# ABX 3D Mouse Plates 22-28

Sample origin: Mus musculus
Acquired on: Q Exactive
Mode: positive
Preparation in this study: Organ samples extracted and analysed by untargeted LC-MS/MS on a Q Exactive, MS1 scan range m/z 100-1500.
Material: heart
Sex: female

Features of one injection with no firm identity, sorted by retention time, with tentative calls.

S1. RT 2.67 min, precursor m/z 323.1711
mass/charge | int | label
71.049 | 74 | C4H7O+
104.107 | 43 | C5H14NO+
137.046 | 1000 | C5H5N4O+
Result: Ion C15H23N4O4+, likely [M+H]+ of C15H22N4O4; structure open. Confidence 0.75.
Chance of each structure for C15H22N4O4 [M+H]+: CCCCCOCC1CC(O)C(n2cnc3c(=O)[nH]cnc32)O1, p=0.22; CCCCCOC1CC(CO)OC1n1cnc2c(=O)[nH]cnc21, p=0.07; CCCCCOCC1CC(O)C(n2ncc3c(=O)[nH]cnc32)O1, p=0.05; none of these, p=0.66

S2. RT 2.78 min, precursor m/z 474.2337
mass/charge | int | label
51.985 | 33 | 
81.070 | 152 | C6H9+
84.081 | 130 | C5H10N+
102.092 | 147 | C5H12NO+
115.039 | 53 | C5H7O3+
123.116 | 329 | C9H15+
159.065 | 222 | C7H11O4+
160.068 | 35 | 
178.931 | 31 | 
216.123 | 1000 | C10H18NO4+
242.139 | 34 | 
245.150 | 42 | 
254.952 | 35 | 
260.113 | 214 | C11H18NO6+
266.242 | 35 | 
366.185 | 37 | 
446.930 | 33 | 
474.230 | 180 | C22H36NO10+ (precursor)
Result: Best ion formula, uncertain: C22H36NO10+. Confidence 0.50.

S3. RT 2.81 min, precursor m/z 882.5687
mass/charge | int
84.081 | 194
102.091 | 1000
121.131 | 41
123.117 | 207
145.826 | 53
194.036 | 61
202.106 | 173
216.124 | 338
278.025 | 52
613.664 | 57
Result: Fragments with one fitting formula: 123.117 C9H15+, 102.091 C5H12NO+, 84.081 C5H10N+.

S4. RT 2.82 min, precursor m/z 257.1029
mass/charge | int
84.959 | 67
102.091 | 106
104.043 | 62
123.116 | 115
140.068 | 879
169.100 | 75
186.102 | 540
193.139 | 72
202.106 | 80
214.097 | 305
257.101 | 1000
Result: Neutral losses: HNCO to 214.097. Fragments with one fitting formula: 123.116 C9H15+, 102.091 C5H12NO+.

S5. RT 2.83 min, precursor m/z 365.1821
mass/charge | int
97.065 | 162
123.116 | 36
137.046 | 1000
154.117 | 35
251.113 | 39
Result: Fragments with one fitting formula: 137.046 C5H5N4O+, 97.065 C6H9O+.

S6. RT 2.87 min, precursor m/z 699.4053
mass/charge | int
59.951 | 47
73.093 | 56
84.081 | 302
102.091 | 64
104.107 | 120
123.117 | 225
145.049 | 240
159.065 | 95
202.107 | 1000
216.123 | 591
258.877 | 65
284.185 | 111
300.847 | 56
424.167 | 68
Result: Fragments with one fitting formula: 159.065 C7H11O4+, 123.117 C9H15+, 104.107 C5H14NO+, 102.091 C5H12NO+, 84.081 C5H10N+. Candidate ion formulas, none certain: C35H59N2O12+ 0.17.

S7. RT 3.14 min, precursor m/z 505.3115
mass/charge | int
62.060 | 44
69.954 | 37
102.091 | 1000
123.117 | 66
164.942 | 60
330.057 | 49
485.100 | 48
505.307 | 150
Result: Fragments with one fitting formula: 123.117 C9H15+, 102.091 C5H12NO+. Candidate ion formulas, none certain: C24H45N2O9+ 0.17.

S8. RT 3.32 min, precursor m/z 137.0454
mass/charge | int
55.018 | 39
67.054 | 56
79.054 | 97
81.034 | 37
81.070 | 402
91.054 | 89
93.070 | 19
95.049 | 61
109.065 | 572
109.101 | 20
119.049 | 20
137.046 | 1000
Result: The ion is C5H5N4O+.

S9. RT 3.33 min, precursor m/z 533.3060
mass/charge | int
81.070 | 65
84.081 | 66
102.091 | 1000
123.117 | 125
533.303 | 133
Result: Fragments with one fitting formula: 123.117 C9H15+, 102.091 C5H12NO+, 84.081 C5H10N+, 81.070 C6H9+. Candidate ion formulas, none certain: C25H45N2O10+ 0.43.

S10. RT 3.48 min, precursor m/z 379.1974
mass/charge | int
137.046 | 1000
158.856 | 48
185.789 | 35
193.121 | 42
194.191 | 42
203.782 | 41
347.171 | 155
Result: Neutral losses: CH4O to 347.171. Fragments with one fitting formula: 137.046 C5H5N4O+.

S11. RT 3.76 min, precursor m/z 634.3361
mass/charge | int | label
60.081 | 44 | C3H10N+
70.065 | 56 | C4H8N+
72.081 | 55 | C4H10N+
86.096 | 349 | C5H12N+
104.107 | 871 | C5H14NO+
105.110 | 52 | 
124.999 | 58 | C2H6O4P+
184.073 | 1000 | C5H15NO4P+
185.077 | 59 | 
345.339 | 30 | 
462.869 | 31 | 
608.805 | 34 | 
Result: Ion C30H53NO11P+, likely [M+H]+ of C30H52NO11P; structure open. Confidence 0.72.

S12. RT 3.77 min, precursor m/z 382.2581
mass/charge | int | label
57.034 | 21 | C3H5O+
93.071 | 17 | 
95.086 | 23 | C7H11+
113.068 | 16 | 
211.134 | 27 | C12H19O3+
258.125 | 17 | 
259.111 | 18 | 
290.180 | 33 | 
290.210 | 371 | C18H28NO2+ (loss of C3H8O3)
291.214 | 27 | 
308.222 | 28 | C18H30NO3+ (loss of C3H6O2)
382.258 | 1000 | C21H36NO5+ (precursor)
Result: Best ion formula, uncertain: C21H36NO5+. Confidence 0.67.
Chance of each structure for C21H35NO5 [M+H]+: 2,3-dihydroxypropyl 4-(11-hydroxyundecylamino)benzoate, O=C(OCC(O)CO)c1ccc(NCCCCCCCCCCCO)cc1, p=0.14; none of these, p=0.86

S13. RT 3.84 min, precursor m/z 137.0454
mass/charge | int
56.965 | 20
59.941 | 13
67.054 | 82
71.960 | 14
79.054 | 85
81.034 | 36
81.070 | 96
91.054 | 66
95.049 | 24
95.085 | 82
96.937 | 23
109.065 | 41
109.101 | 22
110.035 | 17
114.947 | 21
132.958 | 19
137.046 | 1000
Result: The ion is C5H5N4O+.

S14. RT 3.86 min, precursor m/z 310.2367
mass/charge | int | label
79.054 | 79 | C6H7+
81.070 | 70 | C6H9+
85.029 | 540 | C4H5O2+
93.070 | 54 | C7H9+
108.045 | 202 | C6H6NO+
156.011 | 338 | 
156.077 | 423 | 
245.103 | 79 | 
262.189 | 55 | 
292.226 | 680 | C18H30NO2+ (loss of H2O)
310.237 | 1000 | C18H32NO3+ (precursor)
Result: Best ion formula, uncertain: C18H32NO3+. This ion alone may not settle the call. Confidence 0.64.

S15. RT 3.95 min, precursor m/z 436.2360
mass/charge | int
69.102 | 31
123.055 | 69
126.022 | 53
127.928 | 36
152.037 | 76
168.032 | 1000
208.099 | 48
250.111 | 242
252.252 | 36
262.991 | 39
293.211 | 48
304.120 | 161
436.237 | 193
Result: Fragments with one fitting formula: 123.055 C6H7N2O+. Candidate ion formulas, none certain: C20H38NO7S+ 0.23.

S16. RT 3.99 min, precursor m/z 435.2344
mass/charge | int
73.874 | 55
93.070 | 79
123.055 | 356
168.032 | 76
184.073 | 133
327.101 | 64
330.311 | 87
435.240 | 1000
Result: Fragments with one fitting formula: 123.055 C6H7N2O+, 93.070 C7H9+.

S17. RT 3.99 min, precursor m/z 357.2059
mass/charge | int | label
66.898 | 197 | 
69.070 | 197 | C5H9+
81.070 | 758 | C6H9+
83.049 | 237 | C5H7O+
91.055 | 190 | C7H7+
109.065 | 368 | C7H9O+
117.070 | 231 | C9H9+
119.085 | 359 | C9H11+
129.069 | 259 | C10H9+
131.085 | 373 | C10H11+
133.065 | 367 | C9H9O+
183.116 | 258 | C14H15+
233.078 | 898 | 
339.196 | 378 | C22H27O3+ (loss of H2O)
357.206 | 1000 | C22H29O4+ (precursor)
Result: Best ion formula, uncertain: C22H29O4+. Confidence 0.73.

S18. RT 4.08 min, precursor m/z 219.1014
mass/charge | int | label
81.070 | 135 | C6H9+
84.960 | 138 | 
91.054 | 157 | C7H7+
117.070 | 281 | C9H9+
121.065 | 261 | C8H9O+ (loss of C5H6O2)
123.044 | 148 | C7H7O2+ (loss of C6H8O)
131.085 | 590 | C10H11+ (loss of C3H4O3)
145.064 | 249 | C10H9O+ (loss of C3H6O2)
145.101 | 355 | C11H13+ (loss of C2H2O3)
149.096 | 308 | C10H13O+ (loss of C3H2O2)
155.085 | 437 | C12H11+ (loss of CH2O2 + H2O)
159.080 | 683 | C11H11O+ (loss of C2H4O2)
173.096 | 703 | C12H13O+ (loss of CH2O2)
177.091 | 375 | C11H13O2+ (loss of C2H2O)
191.106 | 155 | C12H15O2+ (loss of CO)
201.090 | 649 | C13H13O2+ (loss of H2O)
202.122 | 750 | 
219.102 | 1000 | C13H15O3+ (precursor)
Result: The ion is C13H15O3+. Confidence 1.00.

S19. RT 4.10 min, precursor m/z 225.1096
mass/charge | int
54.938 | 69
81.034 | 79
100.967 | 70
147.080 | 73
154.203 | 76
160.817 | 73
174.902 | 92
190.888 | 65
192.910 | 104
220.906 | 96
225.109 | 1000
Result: Best ion formula, uncertain: C10H18NaO4+. This ion alone may not settle the call.

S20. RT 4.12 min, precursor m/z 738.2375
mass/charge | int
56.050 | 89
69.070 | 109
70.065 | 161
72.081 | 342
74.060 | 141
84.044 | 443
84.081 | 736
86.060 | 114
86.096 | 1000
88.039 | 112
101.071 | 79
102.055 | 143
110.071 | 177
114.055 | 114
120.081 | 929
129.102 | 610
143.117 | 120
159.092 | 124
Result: Fragments with one fitting formula: 159.092 C10H11N2+, 143.117 C7H15N2O+, 129.102 C6H13N2O+, 120.081 C8H10N+, 114.055 C5H8NO2+, 110.071 C5H8N3+, 102.055 C4H8NO2+, 101.071 C4H9N2O+, 88.039 C3H6NO2+, 86.096 C5H12N+, 86.060 C4H8NO+, 84.081 C5H10N+, 84.044 C4H6NO+, 74.060 C3H8NO+, 72.081 C4H10N+, 70.065 C4H8N+, 69.070 C5H9+, 56.050 C3H6N+.

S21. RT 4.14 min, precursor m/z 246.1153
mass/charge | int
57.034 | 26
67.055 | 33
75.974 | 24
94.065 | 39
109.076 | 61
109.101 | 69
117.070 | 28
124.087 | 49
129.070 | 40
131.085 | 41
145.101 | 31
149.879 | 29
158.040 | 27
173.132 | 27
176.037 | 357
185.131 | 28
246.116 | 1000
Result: Candidate ion formulas, none certain: C11H20NO3S+ 0.52. The first would be C11H19NO3S as [M+H]+. If C11H20NO3S+: assigned ions: 176.037 C6H10NO3S+, 145.101 C11H13+, 131.085 C10H11+, 129.070 C10H9+, 117.070 C9H9+, 109.101 C8H13+, 94.065 C6H8N+, 67.055 C5H7+, 57.034 C3H5O+.

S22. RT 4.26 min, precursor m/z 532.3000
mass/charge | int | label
82.017 | 51 | 
103.134 | 61 | 
104.107 | 1000 | C5H14NO+
146.981 | 90 | C2H5NaO4P+
184.073 | 126 | 
349.235 | 125 | C19H34NaO4+
Result: Ion C24H48NNaO8P+, likely [M+Na]+ of C24H48NO8P; structure open. Class: Glycerophospholipids. Confidence 0.90.

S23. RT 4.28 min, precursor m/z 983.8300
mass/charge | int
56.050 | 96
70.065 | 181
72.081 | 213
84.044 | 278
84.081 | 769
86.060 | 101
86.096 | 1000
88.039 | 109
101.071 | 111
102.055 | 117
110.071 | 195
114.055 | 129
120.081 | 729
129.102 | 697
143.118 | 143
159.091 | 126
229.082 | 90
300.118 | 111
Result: Fragments with one fitting formula: 159.091 C10H11N2+, 143.118 C7H15N2O+, 129.102 C6H13N2O+, 120.081 C8H10N+, 114.055 C5H8NO2+, 110.071 C5H8N3+, 102.055 C4H8NO2+, 101.071 C4H9N2O+, 88.039 C3H6NO2+, 86.096 C5H12N+, 86.060 C4H8NO+, 84.081 C5H10N+, 84.044 C4H6NO+, 72.081 C4H10N+, 70.065 C4H8N+, 56.050 C3H6N+.

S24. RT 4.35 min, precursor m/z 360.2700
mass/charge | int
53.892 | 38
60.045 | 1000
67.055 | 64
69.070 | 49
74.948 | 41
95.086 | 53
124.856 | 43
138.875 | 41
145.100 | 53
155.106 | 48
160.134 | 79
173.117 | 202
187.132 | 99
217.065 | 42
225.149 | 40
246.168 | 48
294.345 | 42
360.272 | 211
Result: Fragments with one fitting formula: 160.134 C8H18NO2+, 95.086 C7H11+, 67.055 C5H7+, 60.045 C2H6NO+.

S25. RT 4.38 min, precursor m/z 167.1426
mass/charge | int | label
55.055 | 118 | C4H7+
56.965 | 156 | 
67.055 | 178 | C5H7+
69.070 | 359 | C5H9+ (loss of C6H10O)
79.054 | 98 | C6H7+ (loss of C5H12O)
81.070 | 243 | C6H9+ (loss of C5H10O)
83.086 | 453 | C6H11+ (loss of C5H8O)
84.960 | 1000 | 
93.070 | 249 | C7H9+ (loss of C4H10O)
97.065 | 94 | C6H9O+ (loss of C5H10)
102.970 | 149 | 
107.049 | 137 | 
107.085 | 230 | C8H11+ (loss of C3H8O)
111.080 | 164 | C7H11O+ (loss of C4H8)
121.101 | 152 | C9H13+ (loss of C2H6O)
125.964 | 89 | 
149.132 | 542 | C11H17+ (loss of H2O)
167.143 | 775 | C11H19O+ (precursor)
Result: The ion is C11H19O+. Confidence 1.00.
